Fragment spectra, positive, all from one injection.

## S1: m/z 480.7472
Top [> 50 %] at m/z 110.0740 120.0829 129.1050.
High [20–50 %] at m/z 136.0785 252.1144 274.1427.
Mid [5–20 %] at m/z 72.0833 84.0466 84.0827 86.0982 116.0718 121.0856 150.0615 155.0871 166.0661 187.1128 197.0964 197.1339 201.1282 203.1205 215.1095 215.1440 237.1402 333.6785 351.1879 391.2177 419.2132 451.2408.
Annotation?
Unassigned. tR 3.4 min.

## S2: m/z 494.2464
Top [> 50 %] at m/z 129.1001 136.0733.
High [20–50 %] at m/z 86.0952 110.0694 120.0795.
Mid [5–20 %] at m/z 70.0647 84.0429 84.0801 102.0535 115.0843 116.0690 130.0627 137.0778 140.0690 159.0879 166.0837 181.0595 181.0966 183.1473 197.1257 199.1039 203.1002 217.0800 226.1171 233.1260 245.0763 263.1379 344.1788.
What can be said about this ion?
Small ions: 84.0801 C5H10N+, 70.0647 C4H8N+. Commonly read as 84.0801 (lysine or pipecolate immonium), though other structures fit. tR 3.3 min.

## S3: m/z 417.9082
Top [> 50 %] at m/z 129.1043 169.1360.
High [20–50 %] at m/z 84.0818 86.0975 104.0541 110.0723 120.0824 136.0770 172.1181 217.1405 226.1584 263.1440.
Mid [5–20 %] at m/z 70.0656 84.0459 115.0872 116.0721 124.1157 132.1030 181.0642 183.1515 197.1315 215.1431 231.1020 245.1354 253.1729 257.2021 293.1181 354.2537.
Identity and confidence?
Small ions: 172.1181 C6H14N5O+, 115.0872 C5H11N2O+, 70.0656 C4H8N+. tR 3.4 min.

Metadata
Organism: Mus musculus
Mass spectrometer: impact
Method: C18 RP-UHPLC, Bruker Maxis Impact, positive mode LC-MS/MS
Tags: GNPS, Metabolomics, mus musculus
